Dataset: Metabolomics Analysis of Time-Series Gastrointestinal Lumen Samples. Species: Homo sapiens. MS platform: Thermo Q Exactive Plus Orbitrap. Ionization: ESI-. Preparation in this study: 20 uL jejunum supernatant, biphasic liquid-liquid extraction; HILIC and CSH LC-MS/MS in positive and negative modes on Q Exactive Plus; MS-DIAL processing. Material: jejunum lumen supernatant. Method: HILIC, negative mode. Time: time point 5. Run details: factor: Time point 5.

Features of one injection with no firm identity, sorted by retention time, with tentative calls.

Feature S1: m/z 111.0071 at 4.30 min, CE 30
8-33% at m/z 67.017 [C4H3O- (loss of CO2)].
>33% at m/z 111.007 [C5H3O3- (precursor)]; 83.012 [C4H3O2- (loss of CO)]; 55.017 [C3H3O- (loss of C2O2)].
ID: Likely formula C5H4O3 ([M-H]-, ion C5H3O3-). A better scan would help confirm this. Confidence 0.92.
Structure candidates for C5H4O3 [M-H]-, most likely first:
3-hydroxy-2H-pyran-2-one, O=c1occcc1O: 0.12
2-hydroxyfuran-3-carbaldehyde, O=Cc1ccoc1O: 0.05
5-hydroxyfuran-2-carbaldehyde, O=Cc1ccc(O)o1: 0.05
3-hydroxyfuran-2-carbaldehyde, O=Cc1occc1O: 0.04
5-hydroxycyclopent-3-ene-1,2-dione, O=C1C=CC(O)C1=O (in silico): 0.03
not listed: 0.71

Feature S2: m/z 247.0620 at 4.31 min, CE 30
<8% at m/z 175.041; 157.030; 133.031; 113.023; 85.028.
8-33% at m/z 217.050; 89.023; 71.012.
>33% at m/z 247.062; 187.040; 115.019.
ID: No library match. Tentative formulas, best first: C10H15O5S- 0.46; C13H11O5- 0.21. Mass differences fit CH2O to 217.050, C2H4O2 to 187.040, C5H8O4 to 115.019. By mass alone: 89.023 C3H5O3-, 71.012 C3H3O2-.

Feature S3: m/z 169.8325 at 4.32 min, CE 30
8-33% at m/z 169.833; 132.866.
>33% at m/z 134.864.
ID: Reads as inorganic or metal-containing ion. Confidence 0.65.

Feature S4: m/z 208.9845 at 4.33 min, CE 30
8-33% at m/z 112.987 [C4HO4- (piece *C1OC(=O)C(=O)C1=O)]; 106.102; 99.007 [C4H3O3-].
>33% at m/z 173.007 [C6H5O6- (loss of HCl)]; 142.997 [C5H3O5- (piece *C(O)C1OC(=O)C(=O)C1=O)]; 71.012 [C3H3O2-].
ID: Likely Dehydroascorbic acid, O=C1OC(C(O)CO)C(=O)C1=O (C6H6O6, [M+Cl]-). Confidence 0.76.
Structure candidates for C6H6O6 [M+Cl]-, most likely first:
Dehydroascorbic acid, O=C1OC(C(O)CO)C(=O)C1=O: 0.76
not listed: 0.24

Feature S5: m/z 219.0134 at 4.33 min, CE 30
>33% at m/z 182.970; 140.831; 129.018 [C5H5O4- (loss of C2H2O4)]; 112.986 [C4HO4-]; 111.007 [C5H3O3-]; 99.007 [C4H3O3-]; 71.012 [C3H3O2-].
ID: Best ion formula, uncertain: C7H7O8-. Confidence 0.64.

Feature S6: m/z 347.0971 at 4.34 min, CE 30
<8% at m/z 254.873; 123.007; 121.984; 52.949.
8-33% at m/z 301.092 [C13H17O8- (loss of CH2O2)]; 221.045 [C11H9O5-]; 181.049 [C9H9O4-]; 161.045 [C6H9O5-]; 139.038 [C7H7O3-]; 82.875; 71.012 [C3H3O2-].
>33% at m/z 311.076 [C14H15O8- (loss of 2 H2O)]; 189.054 [C11H9O3-]; 177.054 [C10H9O3-]; 138.031.
ID: Ion formula C14H19O10-; adduct and structure open. Likely class: Organooxygen compounds. A better scan would help confirm this. Confidence 0.98.

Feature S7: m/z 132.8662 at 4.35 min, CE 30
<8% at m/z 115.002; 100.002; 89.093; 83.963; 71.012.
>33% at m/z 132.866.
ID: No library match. No formula scored well.

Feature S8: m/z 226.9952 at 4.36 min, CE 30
<8% at m/z 208.985 [C6H6ClO6- (loss of H2O)]; 115.002 [C4H3O4-]; 101.023 [C4H5O3-]; 88.986 [C2HO4-]; 73.028 [C3H5O2-]; 68.997; 60.991; 59.012.
8-33% at m/z 226.995 [C6H8ClO7- (precursor)]; 142.997 [C5H3O5- (loss of CH5ClO2)]; 85.028 [C4H5O2-]; 83.012 [C4H3O2-]; 57.033 [C3H5O-].
>33% at m/z 173.008 [C6H5O6- (loss of H3ClO)]; 129.018 [C5H5O4- (loss of CH3ClO3)]; 112.986 [C4HO4-]; 111.007 [C5H3O3-]; 99.007 [C4H3O3-]; 71.012 [C3H3O2-].
ID: Likely formula C6H9ClO7 ([M-H]-, ion C6H8ClO7-). Confidence 0.81.
Structure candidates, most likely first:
O=C1OC(C(O)CO)C2(O)OC12O as [M+Cl]-: 0.08
5-[(1S)-1,2-dihydroxyethyl]-4-hydroperoxyoxolane-2,3-dione, O=C1OC(C(O)CO)C(OO)C1=O as [M+Cl]-: 0.07
5-[(1S)-1,2-dihydroxyethyl]-3,3-dihydroxyoxolane-2,4-dione, O=C1OC(C(O)CO)C(=O)C1(O)O as [M+Cl]-: 0.06
O=C(O)C(O)C(O)C(Cl)C(O)C(=O)O as [M-H]- (in silico): 0.04
not listed: 0.75

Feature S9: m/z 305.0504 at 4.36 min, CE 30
<8% at m/z 151.039; 139.039 [C7H7O3-]; 99.043 [C5H7O2-]; 81.033 [C5H5O-]; 71.012 [C3H3O2-].
8-33% at m/z 109.028 [C6H5O2-]; 85.028 [C4H5O2-]; 83.049 [C5H7O-].
>33% at m/z 127.038 [C6H7O3-].
ID: Best ion formula, uncertain: C11H13O10-. This ion alone may not settle the call. Confidence 0.73.

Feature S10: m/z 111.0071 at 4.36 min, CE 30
8-33% at m/z 67.017 [C4H3O- (loss of CO2)]; 55.017 [C3H3O- (loss of C2O2)].
>33% at m/z 111.007 [C5H3O3- (precursor)]; 83.012 [C4H3O2- (loss of CO)].
ID: Likely formula C5H4O3 ([M-H]-, ion C5H3O3-). Confidence 0.87.
Structure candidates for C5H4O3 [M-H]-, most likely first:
3-hydroxy-2H-pyran-2-one, O=c1occcc1O: 0.10
3-Hydroxy-4H-pyran-4-one, O=c1ccocc1O: 0.07
4-hydroxyfuran-3-carbaldehyde, O=Cc1cocc1O: 0.06
5-hydroxyfuran-2-carbaldehyde, O=Cc1ccc(O)o1: 0.04
5-oxo-2H-furan-3-carbaldehyde, O=CC1=CC(=O)OC1: 0.03
not listed: 0.70

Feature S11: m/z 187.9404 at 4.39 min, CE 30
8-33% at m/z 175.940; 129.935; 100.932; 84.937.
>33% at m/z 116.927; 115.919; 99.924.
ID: Reads as inorganic or metal-containing ion. Confidence 0.80.

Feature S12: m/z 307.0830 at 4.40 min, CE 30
<8% at m/z 277.073 [C11H17O6S- (loss of CH2O)]; 200.779; 131.033; 127.038; 103.019; 101.023; 89.023; 85.009.
8-33% at m/z 217.052 [C9H13O4S- (loss of C3H6O3)]; 113.023 [C5H5O3-]; 85.028 [C4H5O2-]; 71.012 [C3H3O2-].
>33% at m/z 307.083 [C12H19O7S- (precursor)]; 247.062 [C10H15O5S- (loss of C2H4O2)]; 187.040 [C8H11O3S-]; 175.040 [C7H11O3S-]; 157.030; 115.019.
ID: Best ion formula, uncertain: C12H19O7S-. This spectrum alone may not be enough to confirm it. Confidence 0.63.

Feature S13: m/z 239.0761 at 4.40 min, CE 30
<8% at m/z 198.772.
>33% at m/z 89.023 [C3H5O3-].
ID: Best ion formula, uncertain: C8H15O8-. Confidence 0.81.

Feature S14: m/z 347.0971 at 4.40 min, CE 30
<8% at m/z 120.841.
8-33% at m/z 177.054 [C10H9O3-]; 161.044 [C6H9O5-]; 123.007; 113.023 [C5H5O3-].
>33% at m/z 311.075 [C14H15O8- (loss of 2 H2O)]; 301.093 [C13H17O8- (loss of CH2O2)]; 221.045 [C11H9O5-]; 189.054 [C11H9O3-]; 139.039 [C7H7O3-]; 138.031.
ID: Ion formula C14H19O10-; adduct and structure open. Likely class: Organooxygen compounds. A better scan would help confirm this. Confidence 0.98.

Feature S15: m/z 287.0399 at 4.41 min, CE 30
<8% at m/z 229.816; 190.004; 188.094; 169.013 [C7H5O5-]; 153.018 [C7H5O4-]; 151.002; 125.023 [C6H5O3-]; 99.007 [C4H3O3-]; 87.007 [C3H3O3-]; 85.028 [C4H5O2-]; 71.012 [C3H3O2-]; 69.033 [C4H5O-].
8-33% at m/z 171.028 [C7H7O5-]; 139.002; 113.023 [C5H5O3-]; 111.007 [C5H3O3-].
>33% at m/z 175.023 [C6H7O6-]; 115.002 [C4H3O4-].
ID: Likely formula C11H12O9 ([M-H]-, ion C11H11O9-). Confidence 0.75.
